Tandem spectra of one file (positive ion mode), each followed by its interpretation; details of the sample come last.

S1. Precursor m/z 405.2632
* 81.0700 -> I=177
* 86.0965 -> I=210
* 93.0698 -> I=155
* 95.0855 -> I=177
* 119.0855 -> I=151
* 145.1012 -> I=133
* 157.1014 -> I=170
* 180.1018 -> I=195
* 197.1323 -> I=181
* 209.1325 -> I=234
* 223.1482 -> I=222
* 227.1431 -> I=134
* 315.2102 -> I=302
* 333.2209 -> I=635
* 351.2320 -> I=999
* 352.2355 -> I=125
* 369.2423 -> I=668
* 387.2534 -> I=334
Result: Neutral losses: H2O to 387.2534, 2 H2O to 369.2423, 3 H2O to 351.2320. Small ions: 157.1014 C12H13+, 145.1012 C11H13+, 119.0855 C9H11+, 95.0855 C7H11+, 93.0698 C7H9+, 86.0965 C5H12N+, 81.0700 C6H9+. tR 229 s.

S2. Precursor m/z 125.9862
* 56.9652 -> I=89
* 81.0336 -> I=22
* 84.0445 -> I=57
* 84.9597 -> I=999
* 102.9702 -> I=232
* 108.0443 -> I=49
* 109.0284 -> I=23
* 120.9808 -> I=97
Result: Probably not a sample metabolite as such: calcium adduct ion, CaC3H4NO2+. tR 225 s.

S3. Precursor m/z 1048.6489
* 73.0650 -> I=40
* 79.0544 -> I=61 <C6H7+>
* 81.0336 -> I=106 <C5H5O+>
* 81.0700 -> I=36
* 83.0492 -> I=50 <C5H7O+>
* 87.0441 -> I=290 <C4H7O2+>
* 89.0597 -> I=999 <C4H9O2+>
* 91.0541 -> I=33
* 93.0699 -> I=33
* 95.0491 -> I=46 <C6H7O+>
* 105.0699 -> I=35
* 117.0910 -> I=34
* 131.0702 -> I=70 <C6H11O3+>
* 131.0853 -> I=42 <C10H11+>
* 133.0859 -> I=530
* 175.0965 -> I=35
* 177.1121 -> I=107 <C8H17O4+>
* 447.3465 -> I=40 <C28H47O4+>
Result: [M+NH4]+ of C46H94O24; best candidate, uncertain: OCCOCCOCCOCCOCCOCCOCCOCCOCCOCCOCCOCCOCCOCCOCCOCCOCCOCCOCCOCCOCCOCCOCCO. A better scan would help confirm this. tR 219 s.
Candidates for C46H94O24 [M+NH4]+, with the chance of each: 0.59 OCCOCCOCCOCCOCCOCCOCCOCCOCCOCCOCCOCCOCCOCCOCCOCCOCCOCCOCCOCCOCCOCCOCCO; 0.41 none of these

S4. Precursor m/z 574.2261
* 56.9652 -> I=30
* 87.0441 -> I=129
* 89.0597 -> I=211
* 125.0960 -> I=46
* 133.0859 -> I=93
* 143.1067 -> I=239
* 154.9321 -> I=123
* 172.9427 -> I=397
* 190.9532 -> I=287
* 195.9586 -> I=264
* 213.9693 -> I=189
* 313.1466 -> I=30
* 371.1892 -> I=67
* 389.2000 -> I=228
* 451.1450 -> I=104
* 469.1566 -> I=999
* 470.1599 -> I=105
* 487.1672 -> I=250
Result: Small ions: 143.1067 C8H15O2+, 89.0597 C4H9O2+, 87.0441 C4H7O2+. tR 222 s.

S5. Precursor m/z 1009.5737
* 67.0545 -> I=206 <C5H7+>
* 79.0543 -> I=556 <C6H7+>
* 81.0336 -> I=999 <C5H5O+>
* 81.0701 -> I=349 <C6H9+>
* 83.0492 -> I=471 <C5H7O+>
* 91.0542 -> I=336 <C7H7+>
* 93.0698 -> I=346 <C7H9+>
* 95.0491 -> I=473 <C6H7O+>
* 95.0856 -> I=251 <C7H11+>
* 97.0648 -> I=220 <C6H9O+>
* 105.0699 -> I=392 <C8H9+>
* 107.0492 -> I=250 <C7H7O+>
* 107.0856 -> I=189 <C8H11+>
* 117.0698 -> I=245 <C9H9+>
* 119.0855 -> I=194 <C9H11+>
* 123.0804 -> I=222 <C8H11O+>
* 125.0597 -> I=176 <C7H9O2+>
* 131.0855 -> I=425 <C10H11+>
Result: [M+Na]+ of C44H90O23, probably OCCOCCOCCOCCOCCOCCOCCOCCOCCOCCOCCOCCOCCOCCOCCOCCOCCOCCOCCOCCOCCOCCO. Class: Organooxygen compounds. This ion alone may not settle the call. tR 217 s.

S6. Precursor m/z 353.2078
* 84.0808 -> I=92 <C5H10N+>
* 86.0965 -> I=366 <C5H12N+>
* 89.0596 -> I=83
* 95.0490 -> I=171 <C6H7O+>
* 110.0600 -> I=117 <C6H8NO+>
* 120.0443 -> I=438 <C7H6NO+>
* 140.1068 -> I=80 <C8H14NO+>
* 148.1120 -> I=174 <C10H14N+>
* 162.1124 -> I=84 <C7H16NO3+ (C11H13NO2 lost)>
* 166.1227 -> I=113 <C10H16NO+ (C8H13NO4 lost)>
* 176.1069 -> I=999 <C11H14NO+ (C7H15NO4 lost)>
* 178.1223 -> I=95 <C11H16NO+ (C7H13NO4 lost)>
* 194.1174 -> I=215 <C11H16NO2+ (C7H13NO3 lost)>
* 221.1285 -> I=88 <C12H17N2O2+ (C6H12O3 lost)>
* 261.1957 -> I=192 <C16H25N2O+ (C2H4O4 lost)>
* 289.1904 -> I=637 <C17H25N2O2+ (CH2O2 + H2O lost)>
* 307.2006 -> I=158 <C17H27N2O3+ (CH2O2 lost)>
* 335.1961 -> I=804 <C18H27N2O4+ (H2O lost)>
Result: Ion formula probably C18H29N2O5+. A better scan would help confirm this. tR 217 s.

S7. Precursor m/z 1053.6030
* 79.0543 -> I=635 <C6H7+>
* 81.0336 -> I=999 <C5H5O+>
* 81.0700 -> I=338 <C6H9+>
* 83.0492 -> I=485 <C5H7O+>
* 89.0598 -> I=290 <C4H9O2+>
* 91.0542 -> I=275 <C7H7+>
* 93.0699 -> I=299 <C7H9+>
* 95.0491 -> I=510 <C6H7O+>
* 95.0855 -> I=259 <C7H11+>
* 97.0650 -> I=216 <C6H9O+>
* 105.0698 -> I=419 <C8H9+>
* 107.0491 -> I=221 <C7H7O+>
* 117.0697 -> I=276 <C9H9+>
* 119.0857 -> I=201 <C9H11+>
* 123.0803 -> I=261 <C8H11O+>
* 129.0703 -> I=199 <C10H9+>
* 131.0856 -> I=418 <C10H11+>
* 1053.6038 -> I=204 <C46H94NaO24+ precursor>
Result: [M+Na]+ of C46H94O24; best candidate, uncertain: OCCOCCOCCOCCOCCOCCOCCOCCOCCOCCOCCOCCOCCOCCOCCOCCOCCOCCOCCOCCOCCOCCOCCO. This ion alone may not settle the call. tR 218 s.

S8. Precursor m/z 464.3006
* 76.0395 -> I=445 <C2H6NO2+>
* 157.1011 -> I=166 <C12H13+>
* 158.0812 -> I=203 <C7H12NO3+>
* 159.1167 -> I=150 <C12H15+>
* 183.1167 -> I=111 <C14H15+>
* 197.1323 -> I=150 <C15H17+>
* 199.1479 -> I=121 <C15H19+>
* 209.1324 -> I=318 <C16H17+>
* 211.1480 -> I=148 <C16H19+>
* 225.1635 -> I=115 <C17H21+>
* 227.1429 -> I=238 <C16H19O+>
* 235.1480 -> I=225 <C18H19+>
* 253.1582 -> I=178 <C18H21O+>
* 317.2259 -> I=560 <C24H29+ (C2H13NO6 lost)>
* 335.2364 -> I=999 <C24H31O+ (C2H11NO5 lost)>
* 353.2475 -> I=178 <C24H33O2+ (C2H9NO4 lost)>
* 410.2688 -> I=477 <C26H36NO3+ (3 H2O lost)>
* 428.2792 -> I=241 <C26H38NO4+ (2 H2O lost)>
Result: Tentatively 7-oxo-glycodeoxycholate, CC(CCC(=O)NCC(=O)O)C1CCC2C3C(=O)CC4CC(O)CCC4(C)C3CC(O)C12C or a related isomer (C26H41NO6, [M+H]+). Class: Steroids and steroid derivatives. tR 216 s.
Candidates for C26H41NO6 [M+H]+, with the chance of each: 0.25 7-oxo-glycodeoxycholate, CC(CCC(=O)NCC(=O)O)C1CCC2C3C(=O)CC4CC(O)CCC4(C)C3CC(O)C12C; 0.75 none of these

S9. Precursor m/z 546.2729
* 76.0395 -> I=460 <C2H6NO2+>
* 81.0700 -> I=156 <C6H9+>
* 85.0649 -> I=158 <C5H9O+>
* 86.0965 -> I=245 <C5H12N+>
* 87.0441 -> I=203 <C4H7O2+>
* 89.0597 -> I=988 <C4H9O2+>
* 107.0855 -> I=127 <C8H11+>
* 133.0859 -> I=496
* 158.0811 -> I=322 <C7H12NO3+>
* 159.1164 -> I=154 <C12H15+>
* 199.1479 -> I=173 <C15H19+>
* 209.1325 -> I=279 <C16H17+>
* 213.1636 -> I=202 <C16H21+>
* 227.1433 -> I=208 <C16H19O+>
* 227.1788 -> I=137 <C17H23+>
* 319.2417 -> I=454 <C24H31+>
* 337.2521 -> I=792 <C24H33O+>
* 412.2847 -> I=999
Result: Ion formula probably C26H44NO9S+. Class: Steroids and steroid derivatives. tR 227 s.

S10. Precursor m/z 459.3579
* 81.0700 -> I=22 <C6H9+>
* 84.0808 -> I=113 <C5H10N+>
* 86.0964 -> I=36 <C5H12N+>
* 89.0597 -> I=50
* 98.0964 -> I=50 <C6H12N+>
* 126.0913 -> I=85 <C7H12NO+>
* 128.1069 -> I=37 <C7H14NO+>
* 131.0854 -> I=24 <C10H11+>
* 133.0860 -> I=26
* 145.1335 -> I=42 <C7H17N2O+>
* 157.1011 -> I=26 <C12H13+>
* 157.1336 -> I=68 <C8H17N2O+>
* 213.1636 -> I=53 <C16H21+>
* 231.1747 -> I=25 <C16H23O+>
* 239.1794 -> I=33 <C18H23+>
* 423.3364 -> I=29 <C28H43N2O+ (2 H2O lost)>
* 441.3473 -> I=106 <C28H45N2O2+ (H2O lost)>
* 459.3582 -> I=999 <C28H47N2O3+ precursor>
Result: Ion formula probably C28H47N2O3+. tR 240 s.

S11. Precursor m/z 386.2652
* 72.0446 -> I=27
* 86.0964 -> I=526 <C5H12N+>
* 128.1069 -> I=999 <C7H14NO+>
* 129.1103 -> I=33
* 195.1853 -> I=33
* 213.1959 -> I=24
* 223.1806 -> I=34
* 231.1701 -> I=45 <C11H23N2O3+ (C8H13NO2 lost)>
* 241.1908 -> I=430 <C13H25N2O2+ (C6H11NO3 lost)>
* 242.1941 -> I=34
* 269.1854 -> I=85 <C14H25N2O3+ (C5H11NO2 lost)>
Result: Ion C19H36N3O5+, likely [M+H]+ of C19H35N3O5; structure open. Class: Carboxylic acids and derivatives. tR 219 s.

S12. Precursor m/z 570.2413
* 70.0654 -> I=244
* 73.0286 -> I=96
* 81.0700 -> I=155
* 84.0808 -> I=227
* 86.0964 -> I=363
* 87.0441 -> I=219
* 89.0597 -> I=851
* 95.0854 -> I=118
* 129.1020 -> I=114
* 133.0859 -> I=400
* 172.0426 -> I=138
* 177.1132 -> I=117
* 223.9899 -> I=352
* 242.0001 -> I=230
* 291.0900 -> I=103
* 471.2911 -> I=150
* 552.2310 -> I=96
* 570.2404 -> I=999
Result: Neutral losses: H2O to 552.2310. Small ions: 129.1020 C6H13N2O+, 95.0854 C7H11+, 89.0597 C4H9O2+, 87.0441 C4H7O2+, 86.0964 C5H12N+, 84.0808 C5H10N+, 81.0700 C6H9+, 73.0286 C3H5O2+, 70.0654 C4H8N+. tR 227 s.

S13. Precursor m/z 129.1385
* 55.0547 -> I=110 <C4H7+ (C3H10N2 lost)>
* 57.0340 -> I=326
* 58.0656 -> I=113 <C3H8N+ (C4H9N lost)>
* 69.0702 -> I=43 <C5H9+ (C2H8N2 lost)>
* 72.0810 -> I=320 <C4H10N+ (C3H7N lost)>
* 78.9972 -> I=92
* 82.0652 -> I=90
* 83.0492 -> I=226
* 84.0809 -> I=545 <C5H10N+ (C2H7N lost)>
* 86.0965 -> I=61 <C5H12N+ (C2H5N lost)>
* 88.9526 -> I=99
* 97.0076 -> I=677
* 101.0597 -> I=224
* 110.0599 -> I=45
* 111.0439 -> I=71
* 112.1120 -> I=999 <C7H14N+ (NH3 lost)>
* 120.0235 -> I=179
* 129.1385 -> I=459 <C7H17N2+ precursor>
Result: Ion C7H17N2+, likely [M+H]+ of C7H16N2; structure open. tR 220 s.

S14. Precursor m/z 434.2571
* 67.0545 -> I=291 <C5H7+>
* 72.0810 -> I=472 <C4H10N+>
* 81.0700 -> I=874 <C6H9+>
* 85.0285 -> I=657 <C4H5O2+>
* 86.0965 -> I=726 <C5H12N+>
* 93.0699 -> I=254 <C7H9+>
* 95.0855 -> I=681 <C7H11+>
* 107.0854 -> I=222 <C8H11+>
* 109.1012 -> I=368 <C8H13+>
* 120.0807 -> I=999 <C8H10N+>
* 122.0270 -> I=347 <C3H8NO2S+>
* 149.1324 -> I=205 <C11H17+>
* 173.1324 -> I=285 <C13H17+>
* 175.1078 -> I=273
* 209.1535 -> I=665 <C13H21O2+>
* 233.1648 -> I=794
* 261.1596 -> I=556
* 277.2161 -> I=260 <C18H29O2+ (C3H11NO4S lost)>
Result: Ion C21H40NO6S+, likely [M+H]+ of C21H39NO6S; structure open. A better scan would help confirm this. tR 235 s.

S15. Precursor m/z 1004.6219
* 73.0651 -> I=35
* 79.0544 -> I=86 <C6H7+>
* 81.0336 -> I=149 <C5H5O+>
* 81.0699 -> I=51 <C6H9+>
* 83.0492 -> I=82 <C5H7O+>
* 87.0441 -> I=300 <C4H7O2+>
* 89.0597 -> I=999 <C4H9O2+>
* 91.0542 -> I=56 <C7H7+>
* 93.0699 -> I=59 <C7H9+>
* 95.0491 -> I=64 <C6H7O+>
* 105.0699 -> I=55 <C8H9+>
* 107.0491 -> I=39
* 131.0704 -> I=68 <C6H11O3+>
* 131.0854 -> I=71 <C10H11+>
* 133.0859 -> I=526
* 175.0965 -> I=38
* 177.1122 -> I=127 <C8H17O4+>
* 447.3464 -> I=45 <C28H47O4+>
Result: [M+NH4]+ of C44H90O23, probably OCCOCCOCCOCCOCCOCCOCCOCCOCCOCCOCCOCCOCCOCCOCCOCCOCCOCCOCCOCCOCCOCCO. Class: Organooxygen compounds. tR 217 s.
Candidates for C44H90O23 [M+NH4]+, with the chance of each: 0.71 OCCOCCOCCOCCOCCOCCOCCOCCOCCOCCOCCOCCOCCOCCOCCOCCOCCOCCOCCOCCOCCOCCO; 0.29 none of these

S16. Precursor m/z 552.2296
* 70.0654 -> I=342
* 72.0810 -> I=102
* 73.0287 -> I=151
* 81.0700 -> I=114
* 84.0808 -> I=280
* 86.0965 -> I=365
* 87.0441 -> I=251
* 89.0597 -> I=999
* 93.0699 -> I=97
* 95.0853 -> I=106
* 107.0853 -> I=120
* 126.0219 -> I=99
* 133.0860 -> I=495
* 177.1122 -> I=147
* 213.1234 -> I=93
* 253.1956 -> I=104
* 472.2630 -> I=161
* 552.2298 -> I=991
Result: Neutral losses: HPO3 to 472.2630. Small ions: 107.0853 C8H11+, 95.0853 C7H11+, 93.0699 C7H9+, 89.0597 C4H9O2+, 87.0441 C4H7O2+, 86.0965 C5H12N+, 84.0808 C5H10N+, 81.0700 C6H9+, 73.0287 C3H5O2+, 72.0810 C4H10N+, 70.0654 C4H8N+. tR 225 s.

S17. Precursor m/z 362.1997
* 67.0545 -> I=341 <C5H7+>
* 81.0700 -> I=552 <C6H9+>
* 86.0965 -> I=266 <C5H12N+>
* 88.0393 -> I=390 <C3H6NO2+>
* 93.0699 -> I=471 <C7H9+>
* 95.0855 -> I=763 <C7H11+>
* 99.0440 -> I=291 <C5H7O2+>
* 107.0855 -> I=421 <C8H11+>
* 109.1012 -> I=588 <C8H13+>
* 121.1011 -> I=569 <C9H13+>
* 122.0269 -> I=479 <C3H8NO2S+>
* 123.0804 -> I=261 <C8H11O+>
* 149.0961 -> I=291 <C10H13O+>
* 163.1481 -> I=500 <C12H19+ (C5H13NO5S lost)>
* 187.1480 -> I=552 <C14H19+ (C3H13NO5S lost)>
* 205.1587 -> I=475 <C14H21O+ (C3H11NO4S lost)>
* 223.1693 -> I=999 <C14H23O2+ (C3H9NO3S lost)>
* 344.1888 -> I=295 <C17H30NO4S+ (H2O lost)>
Result: Ion C17H32NO5S+, likely [M+H]+ of C17H31NO5S; structure open. tR 223 s.

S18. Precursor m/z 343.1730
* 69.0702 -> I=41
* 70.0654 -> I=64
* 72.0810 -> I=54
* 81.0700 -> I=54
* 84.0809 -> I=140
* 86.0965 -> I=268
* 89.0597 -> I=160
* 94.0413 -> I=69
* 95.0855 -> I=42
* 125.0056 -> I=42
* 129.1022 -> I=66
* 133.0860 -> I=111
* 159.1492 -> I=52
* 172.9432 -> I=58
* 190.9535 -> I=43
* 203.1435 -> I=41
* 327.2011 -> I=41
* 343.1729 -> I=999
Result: Small ions: 159.1492 C8H19N2O+, 129.1022 C6H13N2O+, 95.0855 C7H11+, 89.0597 C4H9O2+, 86.0965 C5H12N+, 84.0809 C5H10N+, 81.0700 C6H9+, 72.0810 C4H10N+, 70.0654 C4H8N+, 69.0702 C5H9+. tR 220 s.

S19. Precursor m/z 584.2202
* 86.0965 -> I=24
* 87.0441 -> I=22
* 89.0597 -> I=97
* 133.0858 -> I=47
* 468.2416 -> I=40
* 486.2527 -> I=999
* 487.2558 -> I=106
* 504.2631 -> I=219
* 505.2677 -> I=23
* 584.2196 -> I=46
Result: Neutral losses: SO3 to 504.2631. Small ions: 89.0597 C4H9O2+. tR 236 s.

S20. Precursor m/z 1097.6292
* 67.0545 -> I=189 <C5H7+>
* 79.0544 -> I=590 <C6H7+>
* 81.0336 -> I=999 <C5H5O+>
* 81.0700 -> I=337 <C6H9+>
* 83.0493 -> I=437 <C5H7O+>
* 91.0542 -> I=288 <C7H7+>
* 93.0699 -> I=366 <C7H9+>
* 95.0490 -> I=387 <C6H7O+>
* 95.0854 -> I=188 <C7H11+>
* 97.0648 -> I=215 <C6H9O+>
* 105.0700 -> I=384 <C8H9+>
* 107.0490 -> I=192 <C7H7O+>
* 107.0854 -> I=178 <C8H11+>
* 109.0647 -> I=181 <C7H9O+>
* 117.0697 -> I=189 <C9H9+>
* 123.0798 -> I=202 <C8H11O+>
* 131.0854 -> I=527 <C10H11+>
* 133.1012 -> I=201
Result: [M+Na]+ of C48H98O25; best candidate, uncertain: OCCOCCOCCOCCOCCOCCOCCOCCOCCOCCOCCOCCOCCOCCOCCOCCOCCOCCOCCOCCOCCOCCOCCOCCO. This ion alone may not settle the call. tR 221 s.

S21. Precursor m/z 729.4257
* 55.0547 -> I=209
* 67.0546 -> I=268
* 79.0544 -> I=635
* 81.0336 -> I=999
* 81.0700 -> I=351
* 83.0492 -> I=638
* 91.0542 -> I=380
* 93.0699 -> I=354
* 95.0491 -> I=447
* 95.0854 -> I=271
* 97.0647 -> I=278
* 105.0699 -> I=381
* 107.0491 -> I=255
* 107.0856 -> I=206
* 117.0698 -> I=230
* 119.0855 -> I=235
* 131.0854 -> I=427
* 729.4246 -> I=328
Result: Small ions: 131.0854 C10H11+, 119.0855 C9H11+, 117.0698 C9H9+, 107.0856 C8H11+, 107.0491 C7H7O+, 105.0699 C8H9+, 97.0647 C6H9O+, 95.0854 C7H11+, 95.0491 C6H7O+, 93.0699 C7H9+, 91.0542 C7H7+, 83.0492 C5H7O+, 81.0700 C6H9+, 81.0336 C5H5O+, 79.0544 C6H7+, 67.0546 C5H7+, 55.0547 C4H7+. tR 214 s.

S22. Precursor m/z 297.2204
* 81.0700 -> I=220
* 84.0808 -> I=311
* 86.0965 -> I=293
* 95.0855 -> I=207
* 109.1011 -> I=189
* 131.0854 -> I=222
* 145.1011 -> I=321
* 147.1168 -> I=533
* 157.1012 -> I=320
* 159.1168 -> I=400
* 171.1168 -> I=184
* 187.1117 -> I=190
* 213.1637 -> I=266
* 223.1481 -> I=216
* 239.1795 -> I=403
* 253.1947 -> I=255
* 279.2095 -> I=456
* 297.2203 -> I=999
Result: Neutral losses: H2O to 279.2095. Small ions: 171.1168 C13H15+, 159.1168 C12H15+, 157.1012 C12H13+, 147.1168 C11H15+, 145.1011 C11H13+, 131.0854 C10H11+, 109.1011 C8H13+, 95.0855 C7H11+, 86.0965 C5H12N+, 84.0808 C5H10N+, 81.0700 C6H9+. tR 222 s.

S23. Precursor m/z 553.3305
* 84.0808 -> I=356 <C5H10N+>
* 86.0964 -> I=190 <C5H12N+>
* 89.0597 -> I=226
* 98.0964 -> I=111 <C6H12N+>
* 131.0854 -> I=53 <C10H11+>
* 133.0859 -> I=111
* 140.1069 -> I=147 <C8H14NO+>
* 159.1491 -> I=63 <C8H19N2O+>
* 171.1490 -> I=120 <C9H19N2O+>
* 213.1632 -> I=101 <C16H21+>
* 239.1796 -> I=120 <C18H23+>
* 262.1071 -> I=151 <C14H16NO4+>
* 280.1177 -> I=127 <C14H18NO5+>
* 437.3527 -> I=133
* 455.3630 -> I=999 <C29H47N2O2+ (H2O4S lost)>
* 456.3659 -> I=125
* 473.3734 -> I=330 <C29H49N2O3+ (SO3 lost)>
* 553.3290 -> I=630 <C29H49N2O6S+ precursor>
Result: Ion formula probably C29H49N2O6S+. Class: Steroids and steroid derivatives. tR 230 s.

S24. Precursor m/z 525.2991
* 70.0654 -> I=79 <C4H8N+>
* 73.0286 -> I=53 <C3H5O2+>
* 73.0650 -> I=40 <C4H9O+>
* 84.0808 -> I=55 <C5H10N+>
* 86.0965 -> I=58 <C5H12N+>
* 87.0441 -> I=245 <C4H7O2+>
* 89.0597 -> I=999
* 90.0630 -> I=36
* 112.0756 -> I=35
* 114.0913 -> I=62 <C6H12NO+>
* 131.0704 -> I=46 <C6H11O3+>
* 133.0859 -> I=494
* 177.1122 -> I=111
* 427.3326 -> I=305 <C27H43N2O2+ (H2O4S lost)>
* 445.3439 -> I=100 <C27H45N2O3+ (SO3 lost)>
* 447.3467 -> I=42
* 502.2519 -> I=43
* 525.2944 -> I=317 <C27H45N2O6S+ precursor>
Result: Ion formula probably C27H45N2O6S+. A better scan would help confirm this. tR 214 s.

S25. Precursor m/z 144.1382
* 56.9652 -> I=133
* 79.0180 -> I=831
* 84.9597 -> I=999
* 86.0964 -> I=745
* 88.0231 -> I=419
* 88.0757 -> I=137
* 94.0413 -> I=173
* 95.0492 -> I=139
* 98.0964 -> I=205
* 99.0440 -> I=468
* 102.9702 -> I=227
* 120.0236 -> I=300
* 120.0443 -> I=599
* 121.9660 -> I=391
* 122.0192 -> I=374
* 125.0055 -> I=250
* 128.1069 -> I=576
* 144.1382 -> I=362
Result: Ion C8H18NO+, likely [M+H]+ of C8H17NO; structure open. Some main peaks are unassigned, so the spectrum may be mixed. tR 239 s.

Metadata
Species: Homo sapiens
Mass spectrometer: Q Exactive
Study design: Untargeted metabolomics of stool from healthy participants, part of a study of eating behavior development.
Clinical group: healthy
Method: C18 RP-UHPLC, Q Exactive, positive mode
Material: stool
Extract: ethanol-water (9:1)
Title: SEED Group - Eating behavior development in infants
